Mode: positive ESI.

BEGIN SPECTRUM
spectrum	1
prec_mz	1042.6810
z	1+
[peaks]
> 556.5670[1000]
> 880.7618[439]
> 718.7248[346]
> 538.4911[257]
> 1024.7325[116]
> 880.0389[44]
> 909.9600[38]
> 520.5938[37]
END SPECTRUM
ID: Best ion formula, uncertain: C52H100NO19+. This ion alone may not settle the call. Much of the strong signal is not assigned to this ion. Retention 2161 s.

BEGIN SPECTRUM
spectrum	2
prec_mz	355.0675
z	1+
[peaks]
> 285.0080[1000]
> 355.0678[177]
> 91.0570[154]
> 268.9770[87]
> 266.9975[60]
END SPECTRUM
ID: Likely siloxane background ion. Retention 2273 s.

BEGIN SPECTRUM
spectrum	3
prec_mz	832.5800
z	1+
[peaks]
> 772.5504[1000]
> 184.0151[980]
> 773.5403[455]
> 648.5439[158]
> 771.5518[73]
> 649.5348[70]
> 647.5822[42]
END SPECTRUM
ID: Best ion formula, uncertain: C48H83NO8P+. Retention 2321 s.

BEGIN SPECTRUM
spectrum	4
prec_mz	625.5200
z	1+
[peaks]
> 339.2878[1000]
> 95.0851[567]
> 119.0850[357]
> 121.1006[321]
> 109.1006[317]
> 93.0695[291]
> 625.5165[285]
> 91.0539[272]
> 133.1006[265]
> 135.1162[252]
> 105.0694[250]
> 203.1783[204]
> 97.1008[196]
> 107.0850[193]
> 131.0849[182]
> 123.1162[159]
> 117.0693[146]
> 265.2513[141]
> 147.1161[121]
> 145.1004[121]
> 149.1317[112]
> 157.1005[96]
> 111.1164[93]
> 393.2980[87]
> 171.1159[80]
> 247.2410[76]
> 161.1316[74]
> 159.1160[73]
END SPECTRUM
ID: Low-mass fragments fit 171.1159 C13H15+, 161.1316 C12H17+, 159.1160 C12H15+, 157.1005 C12H13+, 149.1317 C11H17+, 147.1161 C11H15+, 145.1004 C11H13+, 135.1162 C10H15+, 133.1006 C10H13+, 131.0849 C10H11+, 123.1162 C9H15+, 121.1006 C9H13+, 119.0850 C9H11+, 117.0693 C9H9+, 111.1164 C8H15+, 109.1006 C8H13+, 107.0850 C8H11+, 105.0694 C8H9+, 97.1008 C7H13+, 95.0851 C7H11+, 93.0695 C7H9+, 91.0539 C7H7+. Retention 2385 s.

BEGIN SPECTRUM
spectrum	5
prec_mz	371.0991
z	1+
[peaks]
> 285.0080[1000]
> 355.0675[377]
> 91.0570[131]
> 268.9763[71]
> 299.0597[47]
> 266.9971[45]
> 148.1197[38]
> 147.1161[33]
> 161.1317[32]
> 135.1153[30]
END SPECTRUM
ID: Likely siloxane background ion. Retention 2444 s.

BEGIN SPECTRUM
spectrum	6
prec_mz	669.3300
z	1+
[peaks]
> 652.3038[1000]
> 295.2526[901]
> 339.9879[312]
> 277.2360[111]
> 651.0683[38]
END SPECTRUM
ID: Neutral losses: NH3 to 652.3038. Formula candidates: C37H47F2N2O7+ 0.68. Top candidate: [M+NH4]+ of C37H43F2NO7. Assuming C37H47F2N2O7+: fragments: 652.3038 C37H44F2NO7+, 295.2526 C18H32FN2+, 277.2360 C15H33O4+. Retention 2687 s.

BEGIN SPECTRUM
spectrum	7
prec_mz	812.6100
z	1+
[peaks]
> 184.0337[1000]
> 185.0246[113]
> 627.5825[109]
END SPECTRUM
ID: Best ion formula, uncertain: C46H87NO8P+. This scan alone may not settle the call. Retention 2697 s.

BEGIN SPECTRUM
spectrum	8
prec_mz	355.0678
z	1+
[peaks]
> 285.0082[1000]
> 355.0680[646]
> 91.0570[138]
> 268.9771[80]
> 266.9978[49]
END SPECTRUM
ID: Likely siloxane background ion. Retention 2719 s.

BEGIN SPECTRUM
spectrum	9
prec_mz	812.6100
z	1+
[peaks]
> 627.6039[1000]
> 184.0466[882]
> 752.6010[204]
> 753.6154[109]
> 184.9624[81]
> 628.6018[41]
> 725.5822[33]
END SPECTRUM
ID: Best ion formula, uncertain: C46H87NO8P+. Retention 3091 s.

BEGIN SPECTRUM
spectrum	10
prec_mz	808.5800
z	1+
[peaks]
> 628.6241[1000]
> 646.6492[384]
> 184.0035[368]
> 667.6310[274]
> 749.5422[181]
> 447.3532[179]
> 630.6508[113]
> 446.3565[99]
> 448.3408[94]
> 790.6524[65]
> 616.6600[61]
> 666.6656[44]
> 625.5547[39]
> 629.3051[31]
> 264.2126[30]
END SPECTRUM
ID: Best ion formula, uncertain: C46H83NO8P+. Much of the strong signal is not assigned to this ion. Retention 3201 s.

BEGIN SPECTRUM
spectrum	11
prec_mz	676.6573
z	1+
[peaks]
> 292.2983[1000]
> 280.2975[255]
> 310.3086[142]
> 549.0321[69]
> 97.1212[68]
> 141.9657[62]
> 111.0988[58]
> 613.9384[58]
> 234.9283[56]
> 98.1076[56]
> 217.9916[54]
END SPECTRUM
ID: Formula candidates: C44H86NO3+ 0.86. Assuming C44H86NO3+: fragment formulas: 310.3086 C20H40NO+, 292.2983 C20H38N+, 280.2975 C19H38N+. Retention 3719 s.

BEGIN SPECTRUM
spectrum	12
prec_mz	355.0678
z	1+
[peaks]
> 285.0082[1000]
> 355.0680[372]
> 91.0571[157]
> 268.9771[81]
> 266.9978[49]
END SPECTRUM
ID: Likely siloxane background ion. Retention 3729 s.

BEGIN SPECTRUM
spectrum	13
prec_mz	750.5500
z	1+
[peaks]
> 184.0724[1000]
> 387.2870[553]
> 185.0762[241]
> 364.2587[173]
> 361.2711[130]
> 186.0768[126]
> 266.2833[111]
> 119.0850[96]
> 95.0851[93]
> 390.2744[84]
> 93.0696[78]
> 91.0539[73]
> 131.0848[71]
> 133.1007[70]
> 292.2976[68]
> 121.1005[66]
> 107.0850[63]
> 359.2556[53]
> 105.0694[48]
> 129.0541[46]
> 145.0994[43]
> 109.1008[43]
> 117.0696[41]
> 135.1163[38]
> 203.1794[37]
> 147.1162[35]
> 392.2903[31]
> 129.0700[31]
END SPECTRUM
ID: Low-mass fragments fit 133.1007 C10H13+, 131.0848 C10H11+, 121.1005 C9H13+, 119.0850 C9H11+, 107.0850 C8H11+, 95.0851 C7H11+, 93.0696 C7H9+, 91.0539 C7H7+. Retention 3843 s.

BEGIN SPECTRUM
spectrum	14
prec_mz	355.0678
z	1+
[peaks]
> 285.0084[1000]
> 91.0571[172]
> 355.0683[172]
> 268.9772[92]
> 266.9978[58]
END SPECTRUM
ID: Likely siloxane background ion. Retention 3865 s.

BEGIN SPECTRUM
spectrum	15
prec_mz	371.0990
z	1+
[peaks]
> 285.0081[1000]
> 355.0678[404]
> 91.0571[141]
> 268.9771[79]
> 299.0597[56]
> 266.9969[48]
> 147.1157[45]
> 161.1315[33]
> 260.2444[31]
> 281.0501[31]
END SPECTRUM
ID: Likely siloxane background ion. Retention 4186 s.

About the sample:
Sample origin: Homo sapiens
Instrument: LTQ Orbitrap Velos
Preparation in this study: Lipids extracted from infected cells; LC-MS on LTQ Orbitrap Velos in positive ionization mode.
This injection: treatment: icSARS-CoV infection; material: cells; time: 12 h post-infection; method: lipidomics, positive ionization, LTQ Orbitrap Velos; dose: MOI 5; strain: 2B4
Dataset: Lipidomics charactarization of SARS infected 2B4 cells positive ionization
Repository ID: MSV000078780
